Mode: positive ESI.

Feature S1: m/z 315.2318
top [above 60% of base peak]: 315.2323 [C21H31O2+ (precursor)] 126.0916
high [25-60%]: 297.2213 [C21H29O+ (H2O lost)] 279.2108 [C21H27+ (2 H2O lost)] 173.0962 [C12H13O+] 83.0862 [C6H11+]
mid [5-25%]: 237.1607 187.1481 [C14H19+] 161.1323 [C12H17+] 149.1330 [C11H17+] 149.0963 [C10H13O+] 135.0808 [C9H11O+] 121.0651 [C8H9O+] 81.0706 [C6H9+]
ID: Best ion formula, uncertain: C21H31O2+. RT = 3.3 min

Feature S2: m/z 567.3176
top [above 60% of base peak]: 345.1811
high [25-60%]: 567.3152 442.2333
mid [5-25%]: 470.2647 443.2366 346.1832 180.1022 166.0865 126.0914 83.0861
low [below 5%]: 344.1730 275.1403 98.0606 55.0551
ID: By mass alone: 126.0914 C7H12NO+, 83.0861 C6H11+. Formula candidates: C31H43N4O6+, score 0.17. RT = 3.6 min

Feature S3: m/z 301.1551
top [above 60% of base peak]: 148.0758 [C9H10NO+]
mid [5-25%]: 283.2057 273.1604 [C16H21N2O2+ (CO lost)] 265.1943 255.2111 159.1177 [C12H15+] 131.0860 [C10H11+] 124.0761 [C7H10NO+] 121.1016 [C9H13+] 119.0864 [C9H11+] 107.0857 [C8H11+] 95.0861 [C7H11+] 93.0703 [C7H9+] 81.0705 [C6H9+]
ID: Best ion formula, uncertain: C17H21N2O3+. RT = 3.5 min

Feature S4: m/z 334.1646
top [above 60% of base peak]: 281.1164
high [25-60%]: 315.1949 133.0649 [C9H9O+] 107.0496 [C7H7O+]
mid [5-25%]: 334.1691 [C18H24NO5+ (precursor)] 316.1990 282.1227 263.1077 [C18H15O2+ (H9NO3 lost)] 251.1792 187.0759 [C12H11O2+] 150.0919 [C9H12NO+] 107.0861 [C8H11+] 95.0859 [C7H11+] 81.0707 [C6H9+]
ID: Ion C18H24NO5+, likely [M+NH4]+ of C18H20O5; structure open. RT = 3.3 min

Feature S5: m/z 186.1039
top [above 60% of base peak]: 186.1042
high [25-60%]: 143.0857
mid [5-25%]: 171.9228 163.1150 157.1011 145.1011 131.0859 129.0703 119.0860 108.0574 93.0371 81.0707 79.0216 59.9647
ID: Neutral losses: C6H6 to 108.0574. By mass alone: 157.1011 C12H13+, 145.1011 C11H13+, 143.0857 C11H11+, 131.0859 C10H11+, 129.0703 C10H9+, 119.0860 C9H11+. RT = 3.5 min

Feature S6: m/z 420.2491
top [above 60% of base peak]: 234.1489 [C14H20NO2+]
high [25-60%]: 420.2437 174.1280 [C12H16N+] 168.1021 [C9H14NO2+]
mid [5-25%]: 403.2475 [C22H33N3O4+•] 359.2336 [C21H31N2O3+ (CH3NO2 lost)] 295.1661 [C15H23N2O4+] 293.1864 [C16H25N2O3+] 216.1382 [C14H18NO+] 193.0863 [C11H13O3+] 128.0708 [C6H10NO2+] 126.0918 [C7H12NO+] 95.0861 [C7H11+] 84.0813 [C5H10N+]
ID: Best ion formula, uncertain: C22H34N3O5+. RT = 3.6 min

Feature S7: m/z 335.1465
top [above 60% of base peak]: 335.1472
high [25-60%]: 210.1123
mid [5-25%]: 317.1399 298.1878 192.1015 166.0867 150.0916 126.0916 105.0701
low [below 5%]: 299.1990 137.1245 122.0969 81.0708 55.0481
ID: Best ion formula, uncertain: C16H24NaO6+. This ion alone may not settle the call. RT = 3.3 min

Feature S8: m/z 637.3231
top [above 60% of base peak]: 344.1733 [C19H24N2O4+•]
high [25-60%]: 343.1652 [C19H23N2O4+]
mid [5-25%]: 469.2562 [C23H37N2O8+] 345.1772 271.1444 [C16H19N2O2+] 140.0686 [C5H8N4O+•]
low [below 5%]: 637.3231 [C34H45N4O8+ (precursor)] 285.1610
ID: Best ion formula, uncertain: C34H45N4O8+. This ion alone may not settle the call. RT = 3.6 min

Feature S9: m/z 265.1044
top [above 60% of base peak]: 265.1046 [C12H18NaO5+ (precursor)]
mid [5-25%]: 247.1691 205.1544 186.1033 181.0855 [C10H13O3+ (C2H5NaO2 lost)] 159.1172 133.1012 [C10H13+] 131.0860 [C10H11+] 117.0705 [C9H9+] 93.0709 [C7H9+] 81.0704 [C6H9+]
ID: Best ion formula, uncertain: C12H18NaO5+. This ion alone may not settle the call. RT = 3.2 min

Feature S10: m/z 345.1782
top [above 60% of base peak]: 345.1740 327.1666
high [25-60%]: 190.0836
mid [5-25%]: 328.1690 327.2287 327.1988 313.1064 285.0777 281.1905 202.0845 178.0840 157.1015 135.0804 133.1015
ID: By mass alone: 157.1015 C12H13+, 135.0804 C9H11O+, 133.1015 C10H13+. RT = 3.4 min

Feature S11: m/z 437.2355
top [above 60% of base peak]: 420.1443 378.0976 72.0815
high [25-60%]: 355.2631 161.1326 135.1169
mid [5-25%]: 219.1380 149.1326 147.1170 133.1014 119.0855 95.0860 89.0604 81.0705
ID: By mass alone: 161.1326 C12H17+, 149.1326 C11H17+, 147.1170 C11H15+, 135.1169 C10H15+, 133.1014 C10H13+, 119.0855 C9H11+, 95.0860 C7H11+, 89.0604 C4H9O2+, 81.0705 C6H9+. RT = 3.4 min

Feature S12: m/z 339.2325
top [above 60% of base peak]: 339.2319 [C23H31O2+ (precursor)]
mid [5-25%]: 321.2212 [C23H29O+ (H2O lost)] 308.1960 303.2113 [C23H27+ (2 H2O lost)] 279.2110 [C21H27+ (C2H4O2 lost)] 257.1542 [C17H21O2+ (C6H10 lost)] 211.1491 [C16H19+] 209.1323 [C16H17+] 197.1326 [C15H17+] 171.1172 [C13H15+] 157.1024 [C12H13+] 135.1179 [C10H15+] 126.0921 95.0860 [C7H11+]
ID: Best ion formula, uncertain: C23H31O2+. This scan alone may not settle the call. RT = 3.6 min

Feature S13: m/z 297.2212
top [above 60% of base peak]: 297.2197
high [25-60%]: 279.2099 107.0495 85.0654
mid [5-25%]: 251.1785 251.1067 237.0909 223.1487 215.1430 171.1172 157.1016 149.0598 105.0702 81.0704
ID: By mass alone: 171.1172 C13H15+, 157.1016 C12H13+, 107.0495 C7H7O+, 105.0702 C8H9+, 85.0654 C5H9O+, 81.0704 C6H9+. RT = 3.5 min

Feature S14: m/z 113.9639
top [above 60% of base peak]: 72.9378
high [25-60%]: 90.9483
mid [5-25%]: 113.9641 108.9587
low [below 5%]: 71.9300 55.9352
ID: Reads as iron adduct ion (FeC2H4NO+). RT = 3.3 min

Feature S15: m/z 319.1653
top [above 60% of base peak]: 166.0865 [C9H12NO2+] 148.0757 [C9H10NO+]
high [25-60%]: 302.1426 301.1776 273.1604 [C16H21N2O2+ (CH2O2 lost)] 201.0947 194.1179 [C11H16NO2+] 194.0817 [C10H12NO3+] 150.0920 [C9H12NO+] 149.0959 [C10H13O+]
mid [5-25%]: 231.1483 189.1276 [C13H17O+] 178.0866 [C10H12NO2+] 108.0813 [C7H10N+]
ID: Ion C17H23N2O4+, likely [M+H]+ of C17H22N2O4; structure open. RT = 3.6 min

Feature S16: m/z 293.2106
top [above 60% of base peak]: 168.1021
high [25-60%]: 108.0812
mid [5-25%]: 293.2128 [C18H29O3+ (precursor)] 275.2006 [C18H27O2+ (H2O lost)] 257.1528 169.1037 151.1118 [C10H15O+] 150.0914 123.0808 [C8H11O+] 119.0856 [C9H11+] 95.0496 [C6H7O+] 93.0703 [C7H9+] 81.0707 [C6H9+] 67.0551 [C5H7+]
ID: The ion is C18H29O3+. RT = 3.5 min

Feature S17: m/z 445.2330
top [above 60% of base peak]: 267.1703 [C14H23N2O3+] 250.1438 [C14H20NO3+] 72.0815 [C4H10N+]
high [25-60%]: 137.0598 [C8H9O2+]
mid [5-25%]: 445.2334 [C24H33N2O6+ (precursor)] 268.1737 251.1472 179.0703 [C10H11O3+]
low [below 5%]: 249.1596 [C14H21N2O2+] 138.0631 89.1079
ID: Tentatively JBIR-94, COc1cc(CCC(=O)NCCCCNC(=O)CCc2ccc(O)c(OC)c2)ccc1O (C24H32N2O6, [M+H]+). Class: Phenols. RT = 3.4 min.
Chance of each structure for C24H32N2O6 [M+H]+: JBIR-94, COc1cc(CCC(=O)NCCCCNC(=O)CCc2ccc(O)c(OC)c2)ccc1O 0.70; other 0.30

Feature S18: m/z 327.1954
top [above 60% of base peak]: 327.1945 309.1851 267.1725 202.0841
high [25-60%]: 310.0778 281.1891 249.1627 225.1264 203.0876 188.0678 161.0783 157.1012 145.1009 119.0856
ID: The ion is C21H27O3+. RT = 3.2 min

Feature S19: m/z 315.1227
top [above 60% of base peak]: 149.0599 [C9H9O2+] 133.0650 [C9H9O+]
high [25-60%]: 107.0496 [C7H7O+]
mid [5-25%]: 315.1226 [C18H19O5+ (precursor)] 297.2218 297.1123 [C18H17O4+ (H2O lost)] 279.1018 [C18H15O3+ (2 H2O lost)] 165.0547 [C9H9O3+] 161.0600 [C10H9O2+] 147.1170 [C11H15+] 145.0650 [C10H9O+] 123.0444 [C7H7O2+] 105.0703 [C8H9+] 81.0707 [C6H9+]
ID: Tentatively 6-Hydroxyenterolactone, O=C1OCC(Cc2cccc(O)c2)C1Cc1cc(O)ccc1O or a related isomer (C18H18O5, [M+H]+). Class: Furanoid lignans. RT = 3.5 min.
Chance of each structure for C18H18O5 [M+H]+: 5-Hydroxyenterolactone, O=C1OCC(Cc2cccc(O)c2)C1Cc1cc(O)cc(O)c1 0.26; 4'-Hydroxyenterolactone, O=C1OCC(Cc2ccc(O)c(O)c2)C1Cc1cccc(O)c1 0.10; 4-Hydroxyenterolactone, O=C1OCC(Cc2cccc(O)c2)C1Cc1ccc(O)c(O)c1 0.08; 6'-Hydroxyenterolactone, O=C1OCC(Cc2cc(O)ccc2O)C1Cc1cccc(O)c1 0.04; 6-Hydroxyenterolactone, O=C1OCC(Cc2cccc(O)c2)C1Cc1cc(O)ccc1O 0.04; other 0.48

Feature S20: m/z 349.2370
top [above 60% of base peak]: 349.2374 [C21H33O4+ (precursor)]
mid [5-25%]: 313.2163 [C21H29O2+ (2 H2O lost)] 295.2053 [C21H27O+ (3 H2O lost)] 277.1953 [C21H25+ (H8O4 lost)] 267.2106 [C20H27+ (CH6O4 lost)] 171.1167 [C13H15+] 159.1170 [C12H15+] 147.1168 [C11H15+] 145.1012 [C11H13+] 133.1012 [C10H13+] 107.0859 [C8H11+] 105.0703 [C8H9+] 95.0860 [C7H11+] 81.0705 [C6H9+]
ID: Tentatively Alfadolone, CC12CC(=O)C3C(CCC4CC(O)CCC43C)C1CCC2C(=O)CO or a related isomer (C21H32O4, [M+H]+). RT = 3.4 min.
Chance of each structure for C21H32O4 [M+H]+: Alfadolone, CC12CC(=O)C3C(CCC4CC(O)CCC43C)C1CCC2C(=O)CO 0.29; CC(=O)C1(O)CCC2C3CCC4CC(O)CCC4(C)C3C(=O)CC21C 0.20; CC(=O)C1CCC2C3CCC4CC(O)C(O)CC4(C)C3C(=O)CC12C 0.07; other 0.44

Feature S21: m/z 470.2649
top [above 60% of base peak]: 470.2655 [C26H36N3O5+ (precursor)] 345.1812 [C19H25N2O4+]
mid [5-25%]: 346.1849 345.1469 285.1609 [C17H21N2O2+] 180.1020 [C10H14NO2+] 178.0862 [C10H12NO2+] 166.0864 [C9H12NO2+] 126.0915 [C7H12NO+] 83.0862 [C6H11+]
low [below 5%]: 301.1549 152.0707 [C8H10NO2+] 124.0759 [C7H10NO+] 55.0550 [C4H7+]
ID: Best ion formula, uncertain: C26H36N3O5+. May be an in-source fragment. RT = 3.6 min

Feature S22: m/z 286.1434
top [above 60% of base peak]: 121.0651 [C8H9O+ (piece *CCc1ccc(O)cc1)]
high [25-60%]: 138.0914 [C8H12NO+ (piece *NCCc1ccc(O)cc1)]
mid [5-25%]: 286.1438 [C17H20NO3+ (precursor)] 107.0495 [C7H7O+ hydroxybenzyl]
low [below 5%]: 122.0685 93.0704
ID: [M+H]+ of C17H19NO3, probably 3-(4-hydroxyphenyl)-N-[2-(4-hydroxyphenyl)ethyl]propanamide, O=C(CCc1ccc(O)cc1)NCCc1ccc(O)cc1. Class: Phenols. RT = 3.3 min.
Chance of each structure for C17H19NO3 [M+H]+: 3-(4-hydroxyphenyl)-N-[2-(4-hydroxyphenyl)ethyl]propanamide, O=C(CCc1ccc(O)cc1)NCCc1ccc(O)cc1 0.72; other 0.28

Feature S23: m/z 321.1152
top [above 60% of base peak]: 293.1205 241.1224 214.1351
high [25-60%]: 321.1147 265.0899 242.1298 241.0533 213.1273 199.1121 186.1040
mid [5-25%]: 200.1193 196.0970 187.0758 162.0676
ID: Neutral losses: CO to 293.1205. Formula candidates: C17H21O4S+, score 0.45. RT = 3.2 min

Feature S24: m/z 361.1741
top [above 60% of base peak]: 361.1723 [C17H26N2NaO5+ (precursor)]
high [25-60%]: 204.0633 [C9H11NNaO3+]
mid [5-25%]: 273.1227 148.0738 [C7H11NNaO+]
low [below 5%]: 297.1220 113.8663 81.0705 [C6H9+]
ID: Best ion formula, uncertain: C17H26N2NaO5+. This scan alone may not settle the call. RT = 3.3 min

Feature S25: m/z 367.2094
top [above 60% of base peak]: 367.2095 [C18H32NaO6+ (precursor)]
mid [5-25%]: 331.1896 313.1795 285.1859 271.1700 [C18H23O2+ (H9NaO4 lost)] 267.1740 197.1320 [C15H17+] 171.1172 [C13H15+] 169.1009 [C13H13+] 159.1167 [C12H15+] 145.1017 [C11H13+] 133.1017 [C10H13+] 95.0860 [C7H11+] 93.0707 [C7H9+]
ID: Best ion formula, uncertain: C18H32NaO6+. RT = 3.4 min

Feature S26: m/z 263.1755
top [above 60% of base peak]: 138.0915 [C8H12NO+] 96.0813 [C6H10N+]
high [25-60%]: 263.1770 [C15H23N2O2+ (precursor)] 126.0916 [C7H12NO+]
mid [5-25%]: 221.1648 [C13H21N2O+ (C2H2O lost)] 203.1069 [C13H15O2+ (C2H8N2 lost)] 83.0862 [C6H11+] 55.0551 [C4H7+]
low [below 5%]: 245.1181 232.1272 222.1683 217.1221 [C14H17O2+ (CH6N2 lost)] 147.1171 139.0950
ID: Best ion formula, uncertain: C15H23N2O2+. RT = 3.5 min

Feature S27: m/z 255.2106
top [above 60% of base peak]: 255.2108 [C19H27+ (precursor)]
mid [5-25%]: 203.1022 199.1486 [C15H19+ (C4H8 lost)] 185.1326 [C14H17+ (C5H10 lost)] 173.1322 [C13H17+ (C6H10 lost)] 171.1170 [C13H15+ (C6H12 lost)] 159.1168 [C12H15+ (C7H12 lost)] 147.1168 [C11H15+] 145.1011 [C11H13+] 131.0862 [C10H11+] 121.1014 [C9H13+] 119.0860 [C9H11+] 105.0703 [C8H9+] 95.0862 [C7H11+]
ID: The ion is C19H27+. Class: Steroids and steroid derivatives. RT = 3.5 min

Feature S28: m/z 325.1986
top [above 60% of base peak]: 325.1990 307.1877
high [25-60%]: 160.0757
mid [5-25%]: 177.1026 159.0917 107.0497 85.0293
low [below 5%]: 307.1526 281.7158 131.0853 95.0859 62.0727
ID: Neutral losses: H2O to 307.1877. Formula candidates: C14H25N6O3+, score 0.68. If right, neutral C14H24N6O3, [M+H]+. Assuming C14H25N6O3+: main product ions: 307.1877 C14H23N6O2+, 177.1026 C10H13N2O+, 160.0757 C10H10NO+, 159.0917 C10H11N2+, 131.0853 C10H11+, 107.0497 C7H7O+, 95.0859 C7H11+, 85.0293 C4H5O2+. RT = 3.5 min

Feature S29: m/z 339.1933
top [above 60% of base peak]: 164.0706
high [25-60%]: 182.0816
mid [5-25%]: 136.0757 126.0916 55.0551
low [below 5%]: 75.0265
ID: The ion is C20H28NaO3+. This ion alone may not settle the call. Some main peaks are unassigned, so the spectrum may be mixed. RT = 3.4 min

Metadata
Organism or sample type: Rattus norvegicus
MS platform: Q Exactive
This injection: time: time point 3; sleep: sleep deprivation; extract: methanol-water methanol-water (1:1); strain: Sprague Dawley; latitude and longitude as deposited: 42.06 N, 87.67 W; method: C18 reverse phase, positive mode, Q Exactive; treatment: prebiotic diet (GOS and polydextrose); material: feces
Title: ONR Primary - Stool and Plasma
Keywords: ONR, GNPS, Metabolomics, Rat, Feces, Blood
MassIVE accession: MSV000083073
